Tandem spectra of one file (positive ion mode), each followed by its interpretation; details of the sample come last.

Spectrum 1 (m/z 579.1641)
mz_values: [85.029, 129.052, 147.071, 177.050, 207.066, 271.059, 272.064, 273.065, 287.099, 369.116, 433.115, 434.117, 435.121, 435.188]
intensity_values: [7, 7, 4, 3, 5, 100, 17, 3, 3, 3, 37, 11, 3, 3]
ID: Tentatively Isorhoifolin, CC1OC(OCC2OC(Oc3cc(O)c4c(=O)cc(-c5ccc(O)cc5)oc4c3)C(O)C(O)C2O)C(O)C(O)C1O or a related isomer (C27H30O14, [M+H]+). Estimated probability 0.68. Elutes at 6.3 min.
Candidates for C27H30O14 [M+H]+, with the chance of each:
  Isorhoifolin, CC1OC(OCC2OC(Oc3cc(O)c4c(=O)cc(-c5ccc(O)cc5)oc4c3)C(O)C(O)C2O)C(O)C(O)C1O, p=0.68
  other, p=0.32
Fragment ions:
  85.029: C4H5O2+
  207.066: C11H11O4+
  271.059: C15H11O5+
  433.115: C21H21O10+

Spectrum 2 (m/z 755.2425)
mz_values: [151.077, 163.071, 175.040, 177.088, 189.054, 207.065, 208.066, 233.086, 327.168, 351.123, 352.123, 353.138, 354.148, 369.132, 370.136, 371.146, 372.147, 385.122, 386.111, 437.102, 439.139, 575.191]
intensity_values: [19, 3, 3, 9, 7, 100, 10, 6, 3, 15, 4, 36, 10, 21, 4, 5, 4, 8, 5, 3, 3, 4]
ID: Tentatively 3',6-Disinapoylsucrose, COc1cc(C=CC(=O)OCC2OC(OC3(CO)OC(CO)C(O)C3OC(=O)C=Cc3cc(OC)c(O)c(OC)c3)C(O)C(O)C2O)cc(OC)c1O or a related isomer (C34H42O19, [M+H]+). Estimated probability 0.58. Elutes at 9.3 min.
Candidates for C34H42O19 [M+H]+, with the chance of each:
  3',6-Disinapoylsucrose, COc1cc(C=CC(=O)OCC2OC(OC3(CO)OC(CO)C(O)C3OC(=O)C=Cc3cc(OC)c(O)c(OC)c3)C(O)C(O)C2O)cc(OC)c1O, p=0.24
  1,2-Disinapoylgentiobiose, COc1cc(C=CC(=O)OC2OC(COC3OC(CO)C(O)C(O)C3O)C(O)C(O)C2OC(=O)C=Cc2cc(OC)c(O)c(OC)c2)cc(OC)c1O, p=0.04
  other, p=0.72
Fragment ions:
  189.054: C11H9O3+
  207.065: C11H11O4+
  351.123: C21H19O5+
  353.138: C21H21O5+
  369.132: C21H21O6+
  385.122: C28H17O2+

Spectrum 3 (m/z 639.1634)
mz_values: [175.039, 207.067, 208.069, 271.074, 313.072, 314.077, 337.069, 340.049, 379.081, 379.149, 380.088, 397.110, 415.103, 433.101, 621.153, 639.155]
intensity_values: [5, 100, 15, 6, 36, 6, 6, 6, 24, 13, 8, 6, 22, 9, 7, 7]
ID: Tentatively COc1cc(C=CC(=O)OC2C(c3c(O)cc4oc(-c5ccc(O)cc5)cc(=O)c4c3O)OC(CO)C(O)C2O)cc(OC)c1O or a related isomer (C32H30O14, [M+H]+). Likely class: Flavonoids. Estimated probability 0.52. Elutes at 9.2 min.
Candidates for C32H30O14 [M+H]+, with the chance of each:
  COc1cc(C=CC(=O)OC2C(c3c(O)cc4oc(-c5ccc(O)cc5)cc(=O)c4c3O)OC(CO)C(O)C2O)cc(OC)c1O, p=0.35
  COc1cc(C=CC(=O)Oc2cc3oc(-c4ccc(O)cc4)cc(=O)c3c(O)c2C2OC(CO)C(O)C(O)C2O)cc(OC)c1O, p=0.04
  COc1cc(C=CC(=O)OCC2OC(c3c(O)cc4oc(-c5ccc(O)cc5)cc(=O)c4c3O)C(O)C(O)C2O)cc(OC)c1O (in silico), p=0.03
  other, p=0.58
Fragment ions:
  175.039: C10H7O3+
  207.067: C11H11O4+
  271.074: C19H11O2+
  313.072: C17H13O6+
  337.069: C19H13O6+
  379.081: C21H15O7+
  433.101: C17H21O13+
  621.153: C32H29O13+ (loss of H2O)

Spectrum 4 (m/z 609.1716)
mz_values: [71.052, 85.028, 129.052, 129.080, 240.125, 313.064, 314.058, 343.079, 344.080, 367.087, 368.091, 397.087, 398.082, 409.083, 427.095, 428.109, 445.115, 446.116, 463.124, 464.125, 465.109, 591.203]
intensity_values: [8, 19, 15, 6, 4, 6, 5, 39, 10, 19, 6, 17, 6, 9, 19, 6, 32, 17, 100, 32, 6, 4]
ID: Ion C28H33O15+, likely [M+H]+ of C28H32O15; structure open. Estimated probability 0.75. Elutes at 6.1 min.
Fragment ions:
  85.028: C4H5O2+
  343.079: C18H15O7+
  367.087: C13H19O12+
  397.087: C21H17O8+
  463.124: C22H23O11+

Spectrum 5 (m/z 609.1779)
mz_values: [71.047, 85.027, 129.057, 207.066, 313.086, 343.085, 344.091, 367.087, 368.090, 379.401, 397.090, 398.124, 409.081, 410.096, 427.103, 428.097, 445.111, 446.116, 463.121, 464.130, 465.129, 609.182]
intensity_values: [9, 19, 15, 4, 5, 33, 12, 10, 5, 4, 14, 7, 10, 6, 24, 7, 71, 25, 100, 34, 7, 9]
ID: Ion C28H33O15+, likely [M+H]+ of C28H32O15; structure open. Estimated probability 0.75. Elutes at 6.1 min.
Fragment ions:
  85.027: C4H5O2+
  207.066: C11H11O4+
  313.086: C21H13O3+
  343.085: C11H19O12+
  367.087: C13H19O12+
  397.090: C21H17O8+
  427.103: C22H19O9+
  445.111: C22H21O10+
  463.121: C22H23O11+
  609.182: precursor

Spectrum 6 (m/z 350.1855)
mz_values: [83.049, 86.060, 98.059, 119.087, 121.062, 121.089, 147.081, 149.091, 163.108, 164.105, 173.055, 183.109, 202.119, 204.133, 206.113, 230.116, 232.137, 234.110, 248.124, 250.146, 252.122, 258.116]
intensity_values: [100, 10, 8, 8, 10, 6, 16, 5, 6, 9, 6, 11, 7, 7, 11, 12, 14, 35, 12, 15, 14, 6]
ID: Tentative composition C21H24N3O2+. A better scan would help confirm this. Estimated probability 0.71. Elutes at 8.6 min.
Fragment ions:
  83.049: C5H7O+
  86.060: C4H8NO+
  98.059: C5H8NO+
  119.087: C9H11+
  147.081: C10H11O+
  164.105: C10H14NO+
  230.116: C14H16NO2+

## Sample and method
Source: Eremophila pterocarpa
Acquired on: micrOTOF-Q II
Study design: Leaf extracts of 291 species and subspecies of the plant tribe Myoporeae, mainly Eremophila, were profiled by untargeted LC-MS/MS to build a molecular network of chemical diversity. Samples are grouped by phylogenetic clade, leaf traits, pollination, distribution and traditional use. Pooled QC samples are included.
Setting: eremean
Material: leaf extract
Phylogenetic clade: h10
Study: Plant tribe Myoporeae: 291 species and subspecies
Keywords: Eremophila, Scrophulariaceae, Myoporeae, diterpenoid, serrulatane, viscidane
